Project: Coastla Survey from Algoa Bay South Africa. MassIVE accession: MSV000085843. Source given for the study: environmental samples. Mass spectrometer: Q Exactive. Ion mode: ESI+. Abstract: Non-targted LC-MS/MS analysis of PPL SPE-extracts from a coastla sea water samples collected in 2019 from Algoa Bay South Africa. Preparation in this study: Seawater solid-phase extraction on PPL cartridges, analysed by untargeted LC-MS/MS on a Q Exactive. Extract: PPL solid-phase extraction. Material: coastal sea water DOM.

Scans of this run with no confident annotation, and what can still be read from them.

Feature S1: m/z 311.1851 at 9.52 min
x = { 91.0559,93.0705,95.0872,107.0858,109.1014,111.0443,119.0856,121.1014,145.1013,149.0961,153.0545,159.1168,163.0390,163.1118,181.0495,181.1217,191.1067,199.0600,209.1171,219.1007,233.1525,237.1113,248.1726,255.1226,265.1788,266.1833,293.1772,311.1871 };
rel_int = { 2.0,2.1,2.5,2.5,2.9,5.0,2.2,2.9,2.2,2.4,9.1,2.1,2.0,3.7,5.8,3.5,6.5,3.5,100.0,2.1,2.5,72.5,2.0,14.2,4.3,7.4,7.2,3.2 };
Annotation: Likely formula C17H26O5 ([M+H]+, ion C17H27O5+). (p = 0.81).
Annotated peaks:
- 111.0443: C6H7O2+
- 153.0545: C8H9O3+ (loss of C9H18O2)
- 181.0495: C9H9O4+ (loss of C8H18O)
- 191.1067: C12H15O2+ (loss of C5H12O3)
- 209.1171: C12H17O3+ (loss of C5H10O2)
- 255.1226: C13H19O5+ (loss of C4H8)
- 311.1871: C17H27O5+ (precursor)

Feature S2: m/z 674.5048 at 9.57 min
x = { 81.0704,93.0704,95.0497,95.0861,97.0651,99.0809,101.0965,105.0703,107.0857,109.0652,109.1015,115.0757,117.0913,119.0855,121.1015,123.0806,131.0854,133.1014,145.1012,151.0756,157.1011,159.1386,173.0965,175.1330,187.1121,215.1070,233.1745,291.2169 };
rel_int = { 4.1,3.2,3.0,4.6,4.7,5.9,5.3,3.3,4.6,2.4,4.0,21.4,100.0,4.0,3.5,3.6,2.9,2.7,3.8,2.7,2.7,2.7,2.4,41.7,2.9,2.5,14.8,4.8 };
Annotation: Tentatively PPG (11), CC(O)COC(C)COC(C)COC(C)COC(C)COC(C)COC(C)COC(C)COC(C)COC(C)COC(C)CO (C33H68O12, [M+NH4]+). (p = 0.67).
Annotated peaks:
- 81.0704: C6H9+
- 95.0861: C7H11+
- 97.0651: C6H9O+
- 99.0809: C6H11O+
- 101.0965: C6H13O+
- 107.0857: C8H11+
- 109.1015: C8H13+
- 115.0757: C6H11O2+
- 117.0913: C6H13O2+
- 119.0855: C9H11+
- 175.1330: C9H19O3+
- 233.1745: C12H25O4+
- 291.2169: C15H31O5+
Candidates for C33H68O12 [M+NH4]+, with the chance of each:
- PPG (11), CC(O)COC(C)COC(C)COC(C)COC(C)COC(C)COC(C)COC(C)COC(C)COC(C)COC(C)CO, p=0.67
- other, p=0.33

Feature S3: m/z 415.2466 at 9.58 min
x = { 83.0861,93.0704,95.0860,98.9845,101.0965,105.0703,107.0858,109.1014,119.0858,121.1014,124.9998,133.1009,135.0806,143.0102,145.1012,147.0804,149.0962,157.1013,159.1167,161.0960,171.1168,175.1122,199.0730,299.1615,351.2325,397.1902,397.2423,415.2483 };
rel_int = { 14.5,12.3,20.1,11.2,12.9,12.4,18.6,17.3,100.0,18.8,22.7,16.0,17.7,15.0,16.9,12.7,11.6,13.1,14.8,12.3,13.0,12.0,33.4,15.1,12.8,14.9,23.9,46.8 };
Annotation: Likely formula C25H34O5 ([M+H]+, ion C25H35O5+). This scan alone may not settle the call. (p = 0.77).
Annotated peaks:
- 83.0861: C6H11+
- 93.0704: C7H9+
- 95.0860: C7H11+
- 101.0965: C6H13O+
- 105.0703: C8H9+
- 107.0858: C8H11+
- 109.1014: C8H13+
- 119.0858: C9H11+
- 121.1014: C9H13+
- 145.1012: C11H13+
- 147.0804: C10H11O+
- 149.0962: C10H13O+
- 157.1013: C12H13+
- 159.1167: C12H15+
- 161.0960: C11H13O+
- 171.1168: C13H15+
- 175.1122: C12H15O+
- 351.2325: C24H31O2+ (loss of CH2O2 + H2O)
- 415.2483: C25H35O5+ (precursor)

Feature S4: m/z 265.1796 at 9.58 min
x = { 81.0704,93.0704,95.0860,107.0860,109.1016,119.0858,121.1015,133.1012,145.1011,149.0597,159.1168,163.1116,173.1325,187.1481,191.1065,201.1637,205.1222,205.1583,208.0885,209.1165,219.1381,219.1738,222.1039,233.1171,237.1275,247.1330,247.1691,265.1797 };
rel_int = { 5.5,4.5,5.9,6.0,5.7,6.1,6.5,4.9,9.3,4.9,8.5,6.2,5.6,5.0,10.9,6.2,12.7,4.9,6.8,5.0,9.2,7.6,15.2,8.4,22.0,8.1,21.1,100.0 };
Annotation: The ion is C16H25O3+. (p = 1.00).
Annotated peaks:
- 81.0704: C6H9+ (loss of C10H16O3)
- 93.0704: C7H9+ (loss of C9H16O3)
- 95.0860: C7H11+ (loss of C9H14O3)
- 107.0860: C8H11+ (loss of C8H14O3)
- 109.1016: C8H13+ (loss of C8H12O3)
- 119.0858: C9H11+ (loss of C7H14O3)
- 121.1015: C9H13+ (loss of C7H12O3)
- 145.1011: C11H13+ (loss of C5H12O3)
- 149.0597: C9H9O2+ (loss of C7H16O)
- 159.1168: C12H15+ (loss of C4H10O3)
- 163.1116: C11H15O+ (loss of C5H10O2)
- 173.1325: C13H17+ (loss of C3H8O3)
- 187.1481: C14H19+ (loss of C2H6O3)
- 191.1065: C12H15O2+ (loss of C4H10O)
- 201.1637: C15H21+ (loss of CH2O2 + H2O)
- 205.1222: C13H17O2+ (loss of C3H8O)
- 205.1583: C14H21O+ (loss of C2H4O2)
- 219.1381: C14H19O2+ (loss of C2H6O)
- 247.1691: C16H23O2+ (loss of H2O)
- 265.1797: C16H25O3+ (precursor)

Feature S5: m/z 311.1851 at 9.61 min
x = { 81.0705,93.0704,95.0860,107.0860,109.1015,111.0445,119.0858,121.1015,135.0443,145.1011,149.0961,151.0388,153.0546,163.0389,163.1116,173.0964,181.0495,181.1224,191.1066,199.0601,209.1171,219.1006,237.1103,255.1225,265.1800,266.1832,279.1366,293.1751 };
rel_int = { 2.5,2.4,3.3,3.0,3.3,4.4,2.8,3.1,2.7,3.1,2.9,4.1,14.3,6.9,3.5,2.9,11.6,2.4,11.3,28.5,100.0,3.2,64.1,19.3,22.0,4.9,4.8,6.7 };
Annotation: Likely formula C17H26O5 ([M+H]+, ion C17H27O5+). (p = 0.80).
Annotated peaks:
- 111.0445: C6H7O2+
- 151.0388: C8H7O3+ (loss of C9H20O2)
- 153.0546: C8H9O3+ (loss of C9H18O2)
- 163.0389: C9H7O3+ (loss of C8H20O2)
- 181.0495: C9H9O4+ (loss of C8H18O)
- 191.1066: C12H15O2+ (loss of C5H12O3)
- 199.0601: C9H11O5+ (loss of C8H16)
- 209.1171: C12H17O3+ (loss of C5H10O2)
- 255.1225: C13H19O5+ (loss of C4H8)
- 265.1800: C16H25O3+ (loss of CH2O2)
- 293.1751: C17H25O4+ (loss of H2O)

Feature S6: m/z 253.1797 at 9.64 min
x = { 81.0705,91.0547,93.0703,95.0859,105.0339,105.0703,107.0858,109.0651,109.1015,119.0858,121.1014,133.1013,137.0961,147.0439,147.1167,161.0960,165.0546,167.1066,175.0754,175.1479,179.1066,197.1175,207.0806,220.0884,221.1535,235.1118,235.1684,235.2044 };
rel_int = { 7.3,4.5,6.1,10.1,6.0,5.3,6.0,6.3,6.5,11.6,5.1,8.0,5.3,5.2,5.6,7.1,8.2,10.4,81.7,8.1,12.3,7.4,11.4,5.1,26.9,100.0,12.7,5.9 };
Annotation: Likely formula C15H24O3 ([M+H]+, ion C15H25O3+). Much of the strong signal is not assigned to this ion.

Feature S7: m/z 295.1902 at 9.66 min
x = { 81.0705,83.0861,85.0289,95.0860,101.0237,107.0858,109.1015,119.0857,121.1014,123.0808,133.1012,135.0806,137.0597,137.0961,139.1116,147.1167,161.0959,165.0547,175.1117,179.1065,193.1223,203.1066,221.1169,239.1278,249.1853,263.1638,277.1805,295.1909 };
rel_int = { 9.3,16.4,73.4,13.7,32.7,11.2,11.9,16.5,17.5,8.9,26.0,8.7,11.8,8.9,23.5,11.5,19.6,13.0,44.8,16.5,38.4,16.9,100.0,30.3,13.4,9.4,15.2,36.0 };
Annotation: Likely formula C17H26O4 ([M+H]+, ion C17H27O4+). (p = 0.84).
Annotated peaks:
- 81.0705: C6H9+
- 83.0861: C6H11+
- 85.0289: C4H5O2+
- 95.0860: C7H11+
- 101.0237: C4H5O3+ (loss of C13H22O)
- 107.0858: C8H11+ (loss of C9H16O4)
- 109.1015: C8H13+ (loss of C9H14O4)
- 119.0857: C9H11+ (loss of C8H16O4)
- 121.1014: C9H13+ (loss of C8H14O4)
- 137.0597: C8H9O2+ (loss of C9H18O2)
- 137.0961: C9H13O+ (loss of C8H14O3)
- 139.1116: C9H15O+ (loss of C8H12O3)
- 147.1167: C11H15+ (loss of C6H12O4)
- 161.0959: C11H13O+ (loss of C6H14O3)
- 165.0547: C9H9O3+ (loss of C8H18O)
- 175.1117: C12H15O+ (loss of C5H12O3)
- 179.1065: C11H15O2+ (loss of C6H12O2)
- 193.1223: C12H17O2+ (loss of C5H10O2)
- 221.1169: C13H17O3+ (loss of C4H10O)
- 239.1278: C13H19O4+ (loss of C4H8)
- 249.1853: C16H25O2+ (loss of CH2O2)
- 263.1638: C16H23O3+ (loss of CH4O)
- 277.1805: C17H25O3+ (loss of H2O)
- 295.1909: C17H27O4+ (precursor)

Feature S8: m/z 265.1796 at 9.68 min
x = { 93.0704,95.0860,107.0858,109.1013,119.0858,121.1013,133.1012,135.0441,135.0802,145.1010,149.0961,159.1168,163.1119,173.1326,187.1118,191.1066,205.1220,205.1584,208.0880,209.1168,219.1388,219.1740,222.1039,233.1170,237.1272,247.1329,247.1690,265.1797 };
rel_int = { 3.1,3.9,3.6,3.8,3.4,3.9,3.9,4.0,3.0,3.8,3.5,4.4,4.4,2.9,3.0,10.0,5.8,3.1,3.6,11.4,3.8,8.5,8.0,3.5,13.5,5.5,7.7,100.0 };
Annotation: The ion is C16H25O3+. (p = 1.00).
Annotated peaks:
- 93.0704: C7H9+ (loss of C9H16O3)
- 95.0860: C7H11+ (loss of C9H14O3)
- 107.0858: C8H11+ (loss of C8H14O3)
- 109.1013: C8H13+ (loss of C8H12O3)
- 119.0858: C9H11+ (loss of C7H14O3)
- 121.1013: C9H13+ (loss of C7H12O3)
- 135.0441: C8H7O2+ (loss of C8H18O)
- 145.1010: C11H13+ (loss of C5H12O3)
- 149.0961: C10H13O+ (loss of C6H12O2)
- 159.1168: C12H15+ (loss of C4H10O3)
- 163.1119: C11H15O+ (loss of C5H10O2)
- 173.1326: C13H17+ (loss of C3H8O3)
- 187.1118: C13H15O+ (loss of C3H10O2)
- 191.1066: C12H15O2+ (loss of C4H10O)
- 205.1220: C13H17O2+ (loss of C3H8O)
- 205.1584: C14H21O+ (loss of C2H4O2)
- 209.1168: C12H17O3+ (loss of C4H8)
- 219.1388: C14H19O2+ (loss of C2H6O)
- 219.1740: C15H23O+ (loss of CH2O2)
- 247.1690: C16H23O2+ (loss of H2O)
- 265.1797: C16H25O3+ (precursor)

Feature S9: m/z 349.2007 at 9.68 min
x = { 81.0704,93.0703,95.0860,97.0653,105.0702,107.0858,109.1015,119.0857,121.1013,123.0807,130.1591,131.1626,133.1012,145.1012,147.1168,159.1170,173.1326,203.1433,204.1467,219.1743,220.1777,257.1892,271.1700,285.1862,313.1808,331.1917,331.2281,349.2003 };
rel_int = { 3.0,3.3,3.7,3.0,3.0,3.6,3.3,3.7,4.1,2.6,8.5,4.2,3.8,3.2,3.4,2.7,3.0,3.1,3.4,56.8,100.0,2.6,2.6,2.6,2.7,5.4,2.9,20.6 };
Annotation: Likely formula C20H28O5 ([M+H]+, ion C20H29O5+). Much of the strong signal is not assigned to this ion.

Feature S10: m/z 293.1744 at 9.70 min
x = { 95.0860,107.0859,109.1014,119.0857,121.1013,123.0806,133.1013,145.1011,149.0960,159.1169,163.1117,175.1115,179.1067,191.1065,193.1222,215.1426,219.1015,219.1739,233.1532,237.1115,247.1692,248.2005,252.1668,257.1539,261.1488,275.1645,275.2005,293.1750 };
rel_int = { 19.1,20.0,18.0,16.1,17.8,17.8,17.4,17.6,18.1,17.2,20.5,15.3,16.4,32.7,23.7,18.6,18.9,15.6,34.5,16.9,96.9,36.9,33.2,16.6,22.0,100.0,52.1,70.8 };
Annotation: Likely formula C17H24O4 ([M+H]+, ion C17H25O4+). (p = 0.83).
Annotated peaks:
- 95.0860: C7H11+ (loss of C10H14O4)
- 107.0859: C8H11+ (loss of C9H14O4)
- 109.1014: C8H13+ (loss of C9H12O4)
- 119.0857: C9H11+ (loss of C8H14O4)
- 121.1013: C9H13+ (loss of C8H12O4)
- 145.1011: C11H13+ (loss of C6H12O4)
- 149.0960: C10H13O+ (loss of C7H12O3)
- 159.1169: C12H15+ (loss of C5H10O4)
- 163.1117: C11H15O+ (loss of C6H10O3)
- 175.1115: C12H15O+ (loss of C5H10O3)
- 179.1067: C11H15O2+ (loss of C6H10O2)
- 191.1065: C12H15O2+ (loss of C5H10O2)
- 193.1222: C12H17O2+ (loss of C5H8O2)
- 215.1426: C15H19O+ (loss of C2H6O3)
- 219.1015: C13H15O3+ (loss of C4H10O)
- 219.1739: C15H23O+ (loss of C2H2O3)
- 233.1532: C15H21O2+ (loss of C2H4O2)
- 247.1692: C16H23O2+ (loss of CH2O2)
- 257.1539: C17H21O2+ (loss of 2 H2O)
- 261.1488: C16H21O3+ (loss of CH4O)
- 275.1645: C17H23O3+ (loss of H2O)
- 293.1750: C17H25O4+ (precursor)

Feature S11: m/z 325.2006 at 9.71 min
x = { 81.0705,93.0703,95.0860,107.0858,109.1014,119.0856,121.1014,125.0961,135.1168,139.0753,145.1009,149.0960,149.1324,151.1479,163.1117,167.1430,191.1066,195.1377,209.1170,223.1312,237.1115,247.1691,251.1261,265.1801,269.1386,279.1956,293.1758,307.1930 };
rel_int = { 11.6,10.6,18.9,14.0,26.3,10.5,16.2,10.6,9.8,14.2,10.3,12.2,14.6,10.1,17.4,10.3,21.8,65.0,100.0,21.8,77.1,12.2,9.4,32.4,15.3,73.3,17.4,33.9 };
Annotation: Likely formula C18H28O5 ([M+H]+, ion C18H29O5+). (p = 0.70).
Annotated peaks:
- 81.0705: C6H9+
- 93.0703: C7H9+
- 95.0860: C7H11+
- 107.0858: C8H11+
- 109.1014: C8H13+
- 119.0856: C9H11+
- 121.1014: C9H13+
- 125.0961: C8H13O+
- 135.1168: C10H15+ (loss of C8H14O5)
- 139.0753: C8H11O2+ (loss of C10H18O3)
- 145.1009: C11H13+ (loss of C7H16O5)
- 149.0960: C10H13O+ (loss of C8H16O4)
- 149.1324: C11H17+ (loss of C7H12O5)
- 151.1479: C11H19+ (loss of C7H10O5)
- 163.1117: C11H15O+ (loss of C7H14O4)
- 167.1430: C11H19O+ (loss of C7H10O4)
- 191.1066: C12H15O2+ (loss of C6H14O3)
- 195.1377: C12H19O2+ (loss of C6H10O3)
- 209.1170: C12H17O3+ (loss of C6H12O2)
- 247.1691: C16H23O2+ (loss of C2H6O3)
- 265.1801: C16H25O3+ (loss of C2H4O2)
- 269.1386: C14H21O5+ (loss of C4H8)
- 279.1956: C17H27O3+ (loss of CH2O2)
- 293.1758: C17H25O4+ (loss of CH4O)

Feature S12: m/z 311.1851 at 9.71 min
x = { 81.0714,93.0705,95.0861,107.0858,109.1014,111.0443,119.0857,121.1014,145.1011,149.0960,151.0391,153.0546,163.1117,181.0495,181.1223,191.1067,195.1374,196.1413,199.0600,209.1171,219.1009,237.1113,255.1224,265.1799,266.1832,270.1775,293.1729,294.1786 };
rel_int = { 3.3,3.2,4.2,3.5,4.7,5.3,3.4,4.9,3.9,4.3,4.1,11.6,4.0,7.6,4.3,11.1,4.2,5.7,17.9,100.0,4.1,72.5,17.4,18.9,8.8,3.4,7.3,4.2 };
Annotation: Likely formula C17H26O5 ([M+H]+, ion C17H27O5+). (p = 0.89).
Annotated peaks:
- 95.0861: C7H11+
- 109.1014: C8H13+
- 111.0443: C6H7O2+
- 121.1014: C9H13+ (loss of C8H14O5)
- 149.0960: C10H13O+ (loss of C7H14O4)
- 151.0391: C8H7O3+ (loss of C9H20O2)
- 153.0546: C8H9O3+ (loss of C9H18O2)
- 163.1117: C11H15O+ (loss of C6H12O4)
- 181.0495: C9H9O4+ (loss of C8H18O)
- 181.1223: C11H17O2+ (loss of C6H10O3)
- 191.1067: C12H15O2+ (loss of C5H12O3)
- 195.1374: C12H19O2+ (loss of C5H8O3)
- 199.0600: C9H11O5+ (loss of C8H16)
- 209.1171: C12H17O3+ (loss of C5H10O2)
- 255.1224: C13H19O5+ (loss of C4H8)
- 265.1799: C16H25O3+ (loss of CH2O2)

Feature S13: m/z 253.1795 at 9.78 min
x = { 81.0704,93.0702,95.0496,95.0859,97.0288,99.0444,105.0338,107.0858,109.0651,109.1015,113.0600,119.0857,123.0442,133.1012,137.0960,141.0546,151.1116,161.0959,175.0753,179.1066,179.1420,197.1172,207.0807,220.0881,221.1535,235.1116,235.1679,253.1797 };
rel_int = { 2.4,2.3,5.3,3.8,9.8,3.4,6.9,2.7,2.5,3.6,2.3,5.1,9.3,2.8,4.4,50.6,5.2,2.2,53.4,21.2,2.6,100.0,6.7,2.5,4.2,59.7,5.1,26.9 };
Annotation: Likely formula C15H24O3 ([M+H]+, ion C15H25O3+). (p = 0.89).
Annotated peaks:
- 95.0496: C6H7O+ (loss of C9H18O2)
- 97.0288: C5H5O2+ (loss of C10H20O)
- 105.0338: C7H5O+ (loss of C8H20O2)
- 119.0857: C9H11+ (loss of C6H14O3)
- 123.0442: C7H7O2+ (loss of C8H18O)
- 137.0960: C9H13O+ (loss of C6H12O2)
- 141.0546: C7H9O3+ (loss of C8H16)
- 151.1116: C10H15O+ (loss of C5H10O2)
- 179.1066: C11H15O2+ (loss of C4H10O)
- 197.1172: C11H17O3+ (loss of C4H8)
- 221.1535: C14H21O2+ (loss of CH4O)
- 253.1797: C15H25O3+ (precursor)

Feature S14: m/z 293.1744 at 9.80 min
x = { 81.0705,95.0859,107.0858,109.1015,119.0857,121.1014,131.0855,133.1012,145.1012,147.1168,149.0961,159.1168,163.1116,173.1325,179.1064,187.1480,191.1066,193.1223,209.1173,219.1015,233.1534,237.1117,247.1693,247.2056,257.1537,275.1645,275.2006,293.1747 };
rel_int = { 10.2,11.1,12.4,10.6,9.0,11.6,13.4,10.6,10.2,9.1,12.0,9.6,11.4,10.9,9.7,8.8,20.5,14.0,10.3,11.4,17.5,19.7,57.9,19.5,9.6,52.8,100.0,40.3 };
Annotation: The ion is C17H25O4+. This scan alone may not settle the call. (p = 0.98).
Annotated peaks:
- 81.0705: C6H9+
- 95.0859: C7H11+ (loss of C10H14O4)
- 107.0858: C8H11+ (loss of C9H14O4)
- 109.1015: C8H13+ (loss of C9H12O4)
- 119.0857: C9H11+ (loss of C8H14O4)
- 121.1014: C9H13+ (loss of C8H12O4)
- 131.0855: C10H11+ (loss of C7H14O4)
- 145.1012: C11H13+ (loss of C6H12O4)
- 147.1168: C11H15+ (loss of C6H10O4)
- 149.0961: C10H13O+ (loss of C7H12O3)
- 159.1168: C12H15+ (loss of C5H10O4)
- 163.1116: C11H15O+ (loss of C6H10O3)
- 173.1325: C13H17+ (loss of C4H8O4)
- 179.1064: C11H15O2+ (loss of C6H10O2)
- 187.1480: C14H19+ (loss of C3H6O4)
- 191.1066: C12H15O2+ (loss of C5H10O2)
- 193.1223: C12H17O2+ (loss of C5H8O2)
- 209.1173: C12H17O3+ (loss of C5H8O)
- 219.1015: C13H15O3+ (loss of C4H10O)
- 233.1534: C15H21O2+ (loss of C2H4O2)
- 237.1117: C13H17O4+ (loss of C4H8)
- 247.1693: C16H23O2+ (loss of CH2O2)
- 257.1537: C17H21O2+ (loss of 2 H2O)
- 275.1645: C17H23O3+ (loss of H2O)
- 293.1747: C17H25O4+ (precursor)

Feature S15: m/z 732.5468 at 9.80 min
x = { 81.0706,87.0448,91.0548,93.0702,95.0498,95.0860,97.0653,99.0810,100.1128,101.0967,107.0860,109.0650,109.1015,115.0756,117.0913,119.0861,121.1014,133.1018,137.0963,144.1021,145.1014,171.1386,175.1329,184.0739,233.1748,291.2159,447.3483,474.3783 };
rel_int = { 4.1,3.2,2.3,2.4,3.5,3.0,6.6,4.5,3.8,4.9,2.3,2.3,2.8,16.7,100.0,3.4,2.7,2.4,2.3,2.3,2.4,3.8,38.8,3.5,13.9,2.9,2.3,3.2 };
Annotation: Tentatively PPG (12), CC(O)COC(C)COC(C)COC(C)COC(C)COC(C)COC(C)COC(C)COC(C)COC(C)COC(C)COC(C)CO (C36H74O13, [M+NH4]+). Class: Organooxygen compounds. (p = 0.67).
Annotated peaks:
- 81.0706: C6H9+
- 97.0653: C6H9O+
- 99.0810: C6H11O+
- 101.0967: C6H13O+
- 115.0756: C6H11O2+
- 117.0913: C6H13O2+
- 175.1329: C9H19O3+
- 233.1748: C12H25O4+
Candidates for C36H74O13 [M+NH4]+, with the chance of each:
- PPG (12), CC(O)COC(C)COC(C)COC(C)COC(C)COC(C)COC(C)COC(C)COC(C)COC(C)COC(C)COC(C)CO, p=0.67
- OCCCOCCCOCCCOCCCOCCCOCCCOCCCOCCCOCCCOCCCOCCCOCCCO, p=0.05
- other, p=0.28

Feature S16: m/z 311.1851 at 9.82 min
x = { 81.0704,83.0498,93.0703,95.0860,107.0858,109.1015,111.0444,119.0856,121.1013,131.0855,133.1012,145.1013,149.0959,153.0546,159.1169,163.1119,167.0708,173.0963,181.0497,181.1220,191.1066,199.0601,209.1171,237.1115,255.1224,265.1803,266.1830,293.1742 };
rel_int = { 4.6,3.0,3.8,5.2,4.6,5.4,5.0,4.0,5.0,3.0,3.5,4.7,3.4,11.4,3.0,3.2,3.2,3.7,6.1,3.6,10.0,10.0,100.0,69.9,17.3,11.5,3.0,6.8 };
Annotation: Likely formula C17H26O5 ([M+H]+, ion C17H27O5+). (p = 0.85).
Annotated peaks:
- 81.0704: C6H9+
- 95.0860: C7H11+
- 107.0858: C8H11+
- 109.1015: C8H13+
- 111.0444: C6H7O2+
- 119.0856: C9H11+ (loss of C8H16O5)
- 121.1013: C9H13+ (loss of C8H14O5)
- 145.1013: C11H13+ (loss of C6H14O5)
- 153.0546: C8H9O3+ (loss of C9H18O2)
- 181.0497: C9H9O4+ (loss of C8H18O)
- 191.1066: C12H15O2+ (loss of C5H12O3)
- 199.0601: C9H11O5+ (loss of C8H16)
- 209.1171: C12H17O3+ (loss of C5H10O2)
- 255.1224: C13H19O5+ (loss of C4H8)
- 265.1803: C16H25O3+ (loss of CH2O2)

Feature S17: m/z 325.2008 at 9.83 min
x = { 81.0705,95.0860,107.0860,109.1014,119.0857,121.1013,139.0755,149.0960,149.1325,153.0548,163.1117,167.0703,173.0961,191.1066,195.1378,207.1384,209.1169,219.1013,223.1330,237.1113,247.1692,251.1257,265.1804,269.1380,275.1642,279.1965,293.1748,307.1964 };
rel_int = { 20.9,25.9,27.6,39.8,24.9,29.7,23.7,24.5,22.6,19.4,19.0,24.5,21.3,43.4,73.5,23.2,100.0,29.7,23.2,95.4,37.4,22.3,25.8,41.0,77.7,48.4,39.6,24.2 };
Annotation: Likely formula C18H28O5 ([M+H]+, ion C18H29O5+). (p = 0.72).
Annotated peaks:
- 81.0705: C6H9+
- 95.0860: C7H11+
- 107.0860: C8H11+
- 109.1014: C8H13+
- 119.0857: C9H11+
- 121.1013: C9H13+
- 139.0755: C8H11O2+ (loss of C10H18O3)
- 149.0960: C10H13O+ (loss of C8H16O4)
- 149.1325: C11H17+ (loss of C7H12O5)
- 153.0548: C8H9O3+ (loss of C10H20O2)
- 163.1117: C11H15O+ (loss of C7H14O4)
- 167.0703: C9H11O3+ (loss of C9H18O2)
- 173.0961: C12H13O+ (loss of C6H16O4)
- 191.1066: C12H15O2+ (loss of C6H14O3)
- 195.1378: C12H19O2+ (loss of C6H10O3)
- 207.1384: C13H19O2+ (loss of C5H10O3)
- 209.1169: C12H17O3+ (loss of C6H12O2)
- 223.1330: C13H19O3+ (loss of C5H10O2)
- 247.1692: C16H23O2+ (loss of C2H6O3)
- 265.1804: C16H25O3+ (loss of C2H4O2)
- 269.1380: C14H21O5+ (loss of C4H8)
- 275.1642: C17H23O3+ (loss of CH6O2)
- 279.1965: C17H27O3+ (loss of CH2O2)
- 293.1748: C17H25O4+ (loss of CH4O)

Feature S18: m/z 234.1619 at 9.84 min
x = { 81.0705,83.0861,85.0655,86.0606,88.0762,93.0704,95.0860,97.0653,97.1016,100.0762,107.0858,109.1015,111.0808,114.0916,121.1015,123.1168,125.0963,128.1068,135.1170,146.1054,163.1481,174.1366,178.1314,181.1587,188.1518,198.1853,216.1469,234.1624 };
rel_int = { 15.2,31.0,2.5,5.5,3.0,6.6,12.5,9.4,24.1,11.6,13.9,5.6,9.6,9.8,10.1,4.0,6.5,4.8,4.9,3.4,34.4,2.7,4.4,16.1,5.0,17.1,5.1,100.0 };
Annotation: Ion formula probably C12H25ClNO+. (p = 0.79).
Annotated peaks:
- 81.0705: C6H9+ (loss of C6H16ClNO)
- 83.0861: C6H11+ (loss of C6H14ClNO)
- 85.0655: C5H9O+ (loss of C7H16ClN)
- 86.0606: C4H8NO+ (loss of C8H17Cl)
- 88.0762: C4H10NO+ (loss of C8H15Cl)
- 93.0704: C7H9+ (loss of C5H16ClNO)
- 95.0860: C7H11+ (loss of C5H14ClNO)
- 97.0653: C6H9O+ (loss of C6H16ClN)
- 97.1016: C7H13+ (loss of C5H12ClNO)
- 100.0762: C5H10NO+ (loss of C7H15Cl)
- 107.0858: C8H11+ (loss of C4H14ClNO)
- 109.1015: C8H13+ (loss of C4H12ClNO)
- 111.0808: C7H11O+ (loss of C5H14ClN)
- 114.0916: C6H12NO+ (loss of C6H13Cl)
- 121.1015: C9H13+ (loss of C3H12ClNO)
- 123.1168: C9H15+ (loss of C3H10ClNO)
- 125.0963: C8H13O+ (loss of C4H12ClN)
- 128.1068: C7H14NO+ (loss of C5H11Cl)
- 198.1853: C12H24NO+ (loss of HCl)
- 234.1624: C12H25ClNO+ (precursor)

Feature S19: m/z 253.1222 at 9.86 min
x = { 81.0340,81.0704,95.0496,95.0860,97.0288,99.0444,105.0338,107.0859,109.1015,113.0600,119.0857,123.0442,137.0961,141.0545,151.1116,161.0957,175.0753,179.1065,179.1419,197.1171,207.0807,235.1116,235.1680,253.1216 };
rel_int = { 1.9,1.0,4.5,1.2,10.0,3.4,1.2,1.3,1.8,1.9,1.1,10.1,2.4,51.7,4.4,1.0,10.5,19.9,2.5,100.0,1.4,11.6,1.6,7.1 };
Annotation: Ion formula probably C17H17O2+. This spectrum alone may not be enough to confirm it. Much of the strong signal is not assigned to this ion.
